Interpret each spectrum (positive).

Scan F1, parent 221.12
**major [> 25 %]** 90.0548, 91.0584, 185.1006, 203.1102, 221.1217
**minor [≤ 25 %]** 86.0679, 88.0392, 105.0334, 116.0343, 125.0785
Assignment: No formula scored well. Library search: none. tR 8.1 min.

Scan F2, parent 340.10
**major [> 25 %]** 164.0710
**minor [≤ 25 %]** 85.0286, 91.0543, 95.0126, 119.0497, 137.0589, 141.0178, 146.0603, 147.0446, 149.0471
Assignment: Fragments with one fitting formula: 95.0126 C5H3O2+, 91.0543 C7H7+, 85.0286 C4H5O2+. No formula scored well. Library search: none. tR 8.1 min.

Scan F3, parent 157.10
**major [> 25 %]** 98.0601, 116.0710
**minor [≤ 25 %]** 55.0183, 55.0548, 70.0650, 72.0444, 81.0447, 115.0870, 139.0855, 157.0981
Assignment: No formula scored well. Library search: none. tR 8.1 min.

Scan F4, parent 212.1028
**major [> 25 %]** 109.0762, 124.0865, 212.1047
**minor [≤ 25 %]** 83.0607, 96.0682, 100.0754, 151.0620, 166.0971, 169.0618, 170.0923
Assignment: Fragments with one fitting formula: 170.0923 C7H12N3O2+, 166.0971 C8H12N3O+, 124.0865 C6H10N3+, 109.0762 C6H9N2+, 100.0754 C5H10NO+, 83.0607 C4H7N2+. No formula scored well. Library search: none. tR 8.1 min.

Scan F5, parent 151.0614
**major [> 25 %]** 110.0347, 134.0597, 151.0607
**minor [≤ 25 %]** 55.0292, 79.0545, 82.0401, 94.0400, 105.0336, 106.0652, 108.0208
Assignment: Fragments with one fitting formula: 134.0597 C8H8NO+, 110.0347 C4H4N3O+, 106.0652 C7H8N+, 94.0400 C4H4N3+, 82.0401 C3H4N3+, 79.0545 C6H7+, 55.0292 C2H3N2+. No formula scored well. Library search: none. tR 8.1 min.

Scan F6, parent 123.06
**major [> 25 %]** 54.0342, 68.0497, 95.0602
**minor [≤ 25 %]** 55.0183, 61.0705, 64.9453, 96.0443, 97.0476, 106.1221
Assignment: No formula scored well. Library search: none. tR 8.1 min.

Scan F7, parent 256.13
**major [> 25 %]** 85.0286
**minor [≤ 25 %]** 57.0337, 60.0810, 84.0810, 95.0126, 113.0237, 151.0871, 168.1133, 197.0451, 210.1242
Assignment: Fragments with one fitting formula: 168.1133 C8H14N3O+, 151.0871 C8H11N2O+, 95.0126 C5H3O2+, 85.0286 C4H5O2+, 84.0810 C5H10N+, 60.0810 C3H10N+. No formula scored well. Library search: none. tR 8.1 min.

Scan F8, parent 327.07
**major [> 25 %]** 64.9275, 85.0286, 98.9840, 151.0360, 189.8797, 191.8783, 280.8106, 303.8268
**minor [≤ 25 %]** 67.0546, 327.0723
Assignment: Likely inorganic or metal-containing ion. Estimated probability 0.80. tR 8.1 min.

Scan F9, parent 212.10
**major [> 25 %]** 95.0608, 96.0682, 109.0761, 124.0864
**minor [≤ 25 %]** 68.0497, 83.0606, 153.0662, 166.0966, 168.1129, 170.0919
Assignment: Fragments with one fitting formula: 170.0919 C7H12N3O2+, 83.0606 C4H7N2+, 68.0497 C4H6N+. No formula scored well. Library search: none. tR 8.1 min.

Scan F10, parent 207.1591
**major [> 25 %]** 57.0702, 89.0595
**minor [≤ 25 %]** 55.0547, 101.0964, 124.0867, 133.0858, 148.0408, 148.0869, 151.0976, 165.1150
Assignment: Fragments with one fitting formula: 151.0976 C7H11N4+, 148.0869 C8H10N3+, 133.0858 C6H13O3+, 124.0867 C6H10N3+, 101.0964 C6H13O+, 89.0595 C4H9O2+, 57.0702 C4H9+. No formula scored well. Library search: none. tR 8.1 min.

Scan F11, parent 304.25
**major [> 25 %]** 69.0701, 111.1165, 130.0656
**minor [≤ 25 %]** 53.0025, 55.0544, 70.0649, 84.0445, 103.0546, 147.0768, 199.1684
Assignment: Fragments with one fitting formula: 111.1165 C8H15+, 84.0445 C4H6NO+, 69.0701 C5H9+, 55.0544 C4H7+. No formula scored well. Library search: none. tR 8.1 min.

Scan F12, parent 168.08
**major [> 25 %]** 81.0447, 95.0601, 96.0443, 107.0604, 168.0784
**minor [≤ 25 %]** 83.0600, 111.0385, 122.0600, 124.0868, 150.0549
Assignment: No formula scored well. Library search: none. tR 8.1 min.

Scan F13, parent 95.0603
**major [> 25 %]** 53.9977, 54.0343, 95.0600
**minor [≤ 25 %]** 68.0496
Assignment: Fragments with one fitting formula: 68.0496 C4H6N+, 54.0343 C3H4N+. No formula scored well. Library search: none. tR 8.1 min.

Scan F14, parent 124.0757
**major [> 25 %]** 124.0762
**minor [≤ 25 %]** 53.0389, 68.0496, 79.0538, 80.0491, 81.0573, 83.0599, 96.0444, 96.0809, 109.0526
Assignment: Fragments with one fitting formula: 96.0809 C6H10N+, 96.0444 C5H6NO+, 83.0599 C4H7N2+, 80.0491 C5H6N+, 79.0538 C6H7+, 68.0496 C4H6N+, 53.0389 C4H5+. No formula scored well. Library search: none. tR 8.1 min.

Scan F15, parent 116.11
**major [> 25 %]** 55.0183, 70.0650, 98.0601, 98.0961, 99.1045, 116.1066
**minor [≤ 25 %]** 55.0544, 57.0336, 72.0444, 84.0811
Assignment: No formula scored well. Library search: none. tR 8.2 min.

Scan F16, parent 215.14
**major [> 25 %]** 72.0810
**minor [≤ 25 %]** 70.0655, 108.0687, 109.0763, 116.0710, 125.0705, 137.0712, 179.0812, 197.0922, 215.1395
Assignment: Fragments with one fitting formula: 116.0710 C5H10NO2+, 109.0763 C6H9N2+, 72.0810 C4H10N+, 70.0655 C4H8N+. No formula scored well. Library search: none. tR 8.2 min.

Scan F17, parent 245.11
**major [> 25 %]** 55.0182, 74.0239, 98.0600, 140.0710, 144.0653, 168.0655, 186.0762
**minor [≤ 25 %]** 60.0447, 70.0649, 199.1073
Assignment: Fragments with one fitting formula: 74.0239 C2H4NO2+, 70.0649 C4H8N+, 60.0447 C2H6NO+. No formula scored well. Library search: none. tR 8.2 min.

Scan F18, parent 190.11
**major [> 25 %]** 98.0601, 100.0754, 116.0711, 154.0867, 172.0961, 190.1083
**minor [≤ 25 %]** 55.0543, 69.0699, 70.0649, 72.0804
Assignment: Fragments with one fitting formula: 72.0804 C4H10N+, 70.0649 C4H8N+, 69.0699 C5H9+, 55.0543 C4H7+. No formula scored well. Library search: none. tR 8.2 min.

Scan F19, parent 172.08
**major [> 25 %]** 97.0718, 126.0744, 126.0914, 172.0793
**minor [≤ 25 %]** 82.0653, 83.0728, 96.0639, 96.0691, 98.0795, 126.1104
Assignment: Best ion formula, uncertain: C7H11N2O3+. What was isolated is the M+1 isotope of that ion. tR 8.2 min.

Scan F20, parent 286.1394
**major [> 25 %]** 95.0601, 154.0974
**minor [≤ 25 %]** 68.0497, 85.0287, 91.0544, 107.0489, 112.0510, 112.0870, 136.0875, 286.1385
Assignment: Fragments with one fitting formula: 154.0974 C7H12N3O+, 112.0870 C5H10N3+, 95.0601 C5H7N2+, 85.0287 C4H5O2+, 68.0497 C4H6N+. No formula scored well. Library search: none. tR 8.2 min.

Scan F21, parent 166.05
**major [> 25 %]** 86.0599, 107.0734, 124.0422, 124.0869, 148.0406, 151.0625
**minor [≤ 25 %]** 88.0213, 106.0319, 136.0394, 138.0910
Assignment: Fragments with one fitting formula: 86.0599 C4H8NO+. No formula scored well. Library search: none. tR 8.2 min.

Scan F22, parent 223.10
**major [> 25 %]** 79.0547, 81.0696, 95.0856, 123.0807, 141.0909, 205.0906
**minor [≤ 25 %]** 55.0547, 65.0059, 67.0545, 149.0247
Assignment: Fragments with one fitting formula: 95.0856 C7H11+, 81.0696 C6H9+, 79.0547 C6H7+, 67.0545 C5H7+, 55.0547 C4H7+. No formula scored well. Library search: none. tR 8.2 min.

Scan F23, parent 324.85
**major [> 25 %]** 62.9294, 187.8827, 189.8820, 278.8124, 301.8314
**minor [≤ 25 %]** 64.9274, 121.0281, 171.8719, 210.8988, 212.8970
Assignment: Likely inorganic or metal-containing ion. Estimated probability 0.80. tR 8.2 min.

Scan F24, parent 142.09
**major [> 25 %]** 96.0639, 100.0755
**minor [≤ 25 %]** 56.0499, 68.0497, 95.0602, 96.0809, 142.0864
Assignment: No formula scored well. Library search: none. tR 8.2 min.

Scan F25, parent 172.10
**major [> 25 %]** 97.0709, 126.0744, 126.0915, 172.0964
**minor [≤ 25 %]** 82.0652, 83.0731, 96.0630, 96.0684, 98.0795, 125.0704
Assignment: No formula scored well. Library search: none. tR 8.2 min.

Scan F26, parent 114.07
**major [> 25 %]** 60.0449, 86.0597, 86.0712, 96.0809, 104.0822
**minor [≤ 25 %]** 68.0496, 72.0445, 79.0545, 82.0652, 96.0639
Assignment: No formula scored well. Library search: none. tR 8.2 min.

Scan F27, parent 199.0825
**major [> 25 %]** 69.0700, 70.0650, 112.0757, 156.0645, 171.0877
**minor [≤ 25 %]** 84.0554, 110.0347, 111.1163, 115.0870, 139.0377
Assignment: Fragments with one fitting formula: 171.0877 C6H11N4O2+, 115.0870 C5H11N2O+, 110.0347 C4H4N3O+, 84.0554 C3H6N3+, 70.0650 C4H8N+, 69.0700 C5H9+. No formula scored well. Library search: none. tR 8.2 min.

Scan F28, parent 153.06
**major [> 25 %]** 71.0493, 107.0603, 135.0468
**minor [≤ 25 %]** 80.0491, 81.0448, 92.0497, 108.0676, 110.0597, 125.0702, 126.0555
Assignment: Fragments with one fitting formula: 92.0497 C6H6N+, 80.0491 C5H6N+. No formula scored well. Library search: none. tR 8.3 min.

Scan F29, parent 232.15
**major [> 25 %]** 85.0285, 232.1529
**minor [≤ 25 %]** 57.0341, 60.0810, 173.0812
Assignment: No formula scored well. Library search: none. tR 8.3 min.

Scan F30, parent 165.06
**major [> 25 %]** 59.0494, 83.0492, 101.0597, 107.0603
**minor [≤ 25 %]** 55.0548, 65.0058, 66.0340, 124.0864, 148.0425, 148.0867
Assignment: Fragments with one fitting formula: 59.0494 C3H7O+. No formula scored well. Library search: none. tR 8.3 min.

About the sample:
Sample origin: Homo sapiens
Acquired on: Q Exactive
Smoking: NonSmoker
Clinical group: resistant hypertension patients
Method: pHILIC, Q Exactive, positive mode MS/MS
Extract: chloroform/methanol/water (1:3:1)
Material: urine
Title: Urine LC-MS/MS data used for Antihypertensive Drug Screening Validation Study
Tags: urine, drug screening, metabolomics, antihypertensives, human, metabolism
